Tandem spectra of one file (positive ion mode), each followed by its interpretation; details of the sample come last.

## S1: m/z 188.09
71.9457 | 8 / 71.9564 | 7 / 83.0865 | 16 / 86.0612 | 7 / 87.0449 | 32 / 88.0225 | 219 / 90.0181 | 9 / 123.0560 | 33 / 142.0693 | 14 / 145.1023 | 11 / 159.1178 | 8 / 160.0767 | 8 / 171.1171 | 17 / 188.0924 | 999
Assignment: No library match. No confident formula. Retention 2.7 min.

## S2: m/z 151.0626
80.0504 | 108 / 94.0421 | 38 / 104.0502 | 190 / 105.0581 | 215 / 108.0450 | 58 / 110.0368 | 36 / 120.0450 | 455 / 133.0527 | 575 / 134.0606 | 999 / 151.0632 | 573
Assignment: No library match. No confident formula. By mass alone: 108.0450 C6H6NO+, 104.0502 C7H6N+, 80.0504 C5H6N+. Retention 2.8 min.

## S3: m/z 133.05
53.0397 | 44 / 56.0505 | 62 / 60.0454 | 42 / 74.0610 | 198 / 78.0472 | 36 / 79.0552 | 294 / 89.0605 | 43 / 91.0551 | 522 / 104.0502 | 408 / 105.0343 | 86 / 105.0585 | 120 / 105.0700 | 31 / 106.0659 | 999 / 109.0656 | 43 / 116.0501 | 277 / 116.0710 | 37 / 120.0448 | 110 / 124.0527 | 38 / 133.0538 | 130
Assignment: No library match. No confident formula. By mass alone: 79.0552 C6H7+, 56.0505 C3H6N+. Retention 2.7 min.

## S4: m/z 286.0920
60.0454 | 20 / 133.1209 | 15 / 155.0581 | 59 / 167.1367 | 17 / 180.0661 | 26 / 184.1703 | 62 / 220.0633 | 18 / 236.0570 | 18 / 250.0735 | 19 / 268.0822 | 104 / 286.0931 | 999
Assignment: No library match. No confident formula. By mass alone: 60.0454 C2H6NO+. Retention 2.8 min.

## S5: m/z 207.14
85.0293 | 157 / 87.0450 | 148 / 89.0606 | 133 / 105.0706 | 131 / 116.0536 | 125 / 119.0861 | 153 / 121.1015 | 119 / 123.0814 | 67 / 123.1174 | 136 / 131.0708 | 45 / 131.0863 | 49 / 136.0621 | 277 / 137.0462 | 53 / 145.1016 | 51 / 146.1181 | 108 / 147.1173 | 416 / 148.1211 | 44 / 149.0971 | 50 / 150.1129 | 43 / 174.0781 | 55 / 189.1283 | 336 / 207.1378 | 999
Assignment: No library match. No confident formula. By mass alone: 149.0971 C10H13O+, 147.1173 C11H15+, 145.1016 C11H13+, 131.0863 C10H11+, 123.1174 C9H15+, 123.0814 C8H11O+, 121.1015 C9H13+, 119.0861 C9H11+, 105.0706 C8H9+, 89.0606 C4H9O2+, 87.0450 C4H7O2+, 85.0293 C4H5O2+. Often a marker: 89.0606 (polyethylene glycol unit); isomers are possible. Retention 2.6 min.

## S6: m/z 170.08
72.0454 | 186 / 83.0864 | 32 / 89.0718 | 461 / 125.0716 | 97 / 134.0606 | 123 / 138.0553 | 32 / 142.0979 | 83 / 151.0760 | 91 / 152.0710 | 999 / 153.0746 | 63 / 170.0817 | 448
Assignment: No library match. No confident formula. By mass alone: 125.0716 C6H9N2O+, 89.0718 C3H9N2O+, 72.0454 C3H6NO+. Retention 2.7 min.

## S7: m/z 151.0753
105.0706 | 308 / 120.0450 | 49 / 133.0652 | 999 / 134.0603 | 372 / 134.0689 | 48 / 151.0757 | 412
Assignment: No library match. No confident formula. By mass alone: 105.0706 C8H9+. Retention 2.5 min.

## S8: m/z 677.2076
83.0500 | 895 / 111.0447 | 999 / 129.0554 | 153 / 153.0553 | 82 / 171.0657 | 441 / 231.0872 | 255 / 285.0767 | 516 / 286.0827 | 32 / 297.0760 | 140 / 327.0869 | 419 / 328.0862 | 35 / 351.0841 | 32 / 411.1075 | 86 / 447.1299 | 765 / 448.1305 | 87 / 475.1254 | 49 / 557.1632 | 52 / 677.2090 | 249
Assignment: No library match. No confident formula. By mass alone: 153.0553 C8H9O3+, 129.0554 C6H9O3+, 111.0447 C6H7O2+, 83.0500 C5H7O+. Retention 2.5 min.

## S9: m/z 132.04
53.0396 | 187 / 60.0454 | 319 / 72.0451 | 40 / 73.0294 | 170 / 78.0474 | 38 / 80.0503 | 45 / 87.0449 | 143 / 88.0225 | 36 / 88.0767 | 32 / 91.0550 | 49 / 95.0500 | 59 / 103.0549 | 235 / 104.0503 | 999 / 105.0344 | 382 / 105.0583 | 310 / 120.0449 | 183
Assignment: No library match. No confident formula. By mass alone: 60.0454 C2H6NO+. Retention 2.7 min.

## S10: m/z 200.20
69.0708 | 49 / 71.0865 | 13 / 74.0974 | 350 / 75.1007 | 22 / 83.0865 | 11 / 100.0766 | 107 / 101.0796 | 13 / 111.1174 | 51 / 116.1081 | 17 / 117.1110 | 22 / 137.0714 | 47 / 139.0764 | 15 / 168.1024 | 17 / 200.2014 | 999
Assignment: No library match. No confident formula. By mass alone: 111.1174 C8H15+, 100.0766 C5H10NO+, 74.0974 C4H12N+, 69.0708 C5H9+. Retention 2.4 min.

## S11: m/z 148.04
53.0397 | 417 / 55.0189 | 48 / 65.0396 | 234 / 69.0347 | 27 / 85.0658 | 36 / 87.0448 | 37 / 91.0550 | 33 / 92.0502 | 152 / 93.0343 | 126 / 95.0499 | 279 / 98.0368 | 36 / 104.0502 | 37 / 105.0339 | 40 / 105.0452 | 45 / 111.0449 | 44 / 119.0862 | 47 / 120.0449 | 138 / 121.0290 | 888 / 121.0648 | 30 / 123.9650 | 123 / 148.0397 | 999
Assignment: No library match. No confident formula. By mass alone: 93.0343 C6H5O+, 92.0502 C6H6N+, 65.0396 C5H5+, 55.0189 C3H3O+. Retention 2.7 min.

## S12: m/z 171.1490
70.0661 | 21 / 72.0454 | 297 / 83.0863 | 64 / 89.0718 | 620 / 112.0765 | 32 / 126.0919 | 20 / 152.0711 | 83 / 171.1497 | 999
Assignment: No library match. No confident formula. By mass alone: 112.0765 C6H10NO+, 89.0718 C3H9N2O+, 83.0863 C6H11+, 72.0454 C3H6NO+. Retention 2.6 min.

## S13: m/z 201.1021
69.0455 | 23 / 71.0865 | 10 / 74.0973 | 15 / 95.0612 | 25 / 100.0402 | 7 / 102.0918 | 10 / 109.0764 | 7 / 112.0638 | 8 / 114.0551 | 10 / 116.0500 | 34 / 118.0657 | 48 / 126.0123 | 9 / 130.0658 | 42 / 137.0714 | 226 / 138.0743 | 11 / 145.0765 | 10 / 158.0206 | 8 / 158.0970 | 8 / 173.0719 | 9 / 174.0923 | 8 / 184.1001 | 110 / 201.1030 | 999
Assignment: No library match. No confident formula. By mass alone: 137.0714 C7H9N2O+, 130.0658 C9H8N+, 118.0657 C8H8N+, 116.0500 C8H6N+, 95.0612 C5H7N2+, 74.0973 C4H12N+, 69.0455 C3H5N2+. Often a marker: 130.0658 (indole methylene); isomers are possible. Retention 2.6 min.

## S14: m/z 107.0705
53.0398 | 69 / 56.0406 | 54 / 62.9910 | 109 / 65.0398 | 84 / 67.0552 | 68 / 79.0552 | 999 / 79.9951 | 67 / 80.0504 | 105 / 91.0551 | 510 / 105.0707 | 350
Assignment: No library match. No confident formula. Retention 2.5 min.

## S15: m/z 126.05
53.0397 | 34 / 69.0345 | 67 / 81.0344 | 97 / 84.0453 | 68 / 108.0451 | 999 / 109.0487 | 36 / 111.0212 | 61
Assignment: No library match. No confident formula. Retention 2.6 min.

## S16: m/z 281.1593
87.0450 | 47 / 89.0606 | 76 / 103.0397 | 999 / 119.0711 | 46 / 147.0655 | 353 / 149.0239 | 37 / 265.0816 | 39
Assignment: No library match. No confident formula. By mass alone: 103.0397 C4H7O3+, 89.0606 C4H9O2+. Retention 2.7 min.

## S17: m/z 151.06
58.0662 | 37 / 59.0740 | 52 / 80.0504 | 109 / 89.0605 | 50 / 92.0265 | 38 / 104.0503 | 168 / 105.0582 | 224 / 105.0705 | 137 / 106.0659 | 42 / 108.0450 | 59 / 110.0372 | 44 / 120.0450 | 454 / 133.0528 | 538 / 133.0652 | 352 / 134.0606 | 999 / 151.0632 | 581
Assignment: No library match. No confident formula. By mass alone: 105.0705 C8H9+. Retention 2.6 min.

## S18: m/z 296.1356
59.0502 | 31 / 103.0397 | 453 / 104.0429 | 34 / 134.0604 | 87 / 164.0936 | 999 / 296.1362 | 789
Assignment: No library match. No confident formula. By mass alone: 103.0397 C4H7O3+. Retention 2.5 min.

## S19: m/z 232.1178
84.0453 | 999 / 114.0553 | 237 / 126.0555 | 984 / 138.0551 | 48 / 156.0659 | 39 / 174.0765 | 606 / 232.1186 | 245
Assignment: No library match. No confident formula. By mass alone: 126.0555 C6H8NO2+, 114.0553 C5H8NO2+, 84.0453 C4H6NO+. Often a marker: 84.0453 (glutamate or glutamine fragment); isomers are possible. Retention 2.6 min.

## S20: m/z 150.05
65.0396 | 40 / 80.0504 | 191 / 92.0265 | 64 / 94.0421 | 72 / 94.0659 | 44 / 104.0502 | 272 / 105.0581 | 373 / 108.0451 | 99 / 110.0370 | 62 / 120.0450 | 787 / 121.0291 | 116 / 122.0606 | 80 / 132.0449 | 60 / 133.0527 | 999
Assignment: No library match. No confident formula. Retention 2.7 min.

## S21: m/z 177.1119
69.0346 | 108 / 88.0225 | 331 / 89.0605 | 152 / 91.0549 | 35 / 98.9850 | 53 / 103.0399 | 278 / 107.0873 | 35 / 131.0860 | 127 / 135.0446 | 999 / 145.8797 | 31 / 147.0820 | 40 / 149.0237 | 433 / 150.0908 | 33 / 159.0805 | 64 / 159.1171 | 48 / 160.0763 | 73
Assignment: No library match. No confident formula. By mass alone: 103.0399 C4H7O3+, 89.0605 C4H9O2+. Often a marker: 89.0605 (polyethylene glycol unit); isomers are possible. Retention 2.4 min.

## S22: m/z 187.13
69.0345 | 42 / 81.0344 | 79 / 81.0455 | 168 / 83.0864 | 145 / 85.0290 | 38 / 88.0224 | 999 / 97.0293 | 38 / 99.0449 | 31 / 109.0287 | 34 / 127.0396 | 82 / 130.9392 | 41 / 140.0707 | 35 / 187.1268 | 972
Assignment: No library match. No confident formula. Retention 2.6 min.

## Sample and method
Source: Geodermatophilaceae_bacterium
MS platform: Q Exactive
Study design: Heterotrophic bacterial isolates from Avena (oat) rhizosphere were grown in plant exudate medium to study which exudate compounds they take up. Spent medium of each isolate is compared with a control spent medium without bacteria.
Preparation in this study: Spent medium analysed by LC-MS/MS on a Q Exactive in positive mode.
Sample metadata: material: spent medium; method: Q Exactive, positive mode, LC-MS/MS; strain: URHA0031; treatment: bacterial isolate incubation in plant exudates
Title: Avena isolates exudates uptake
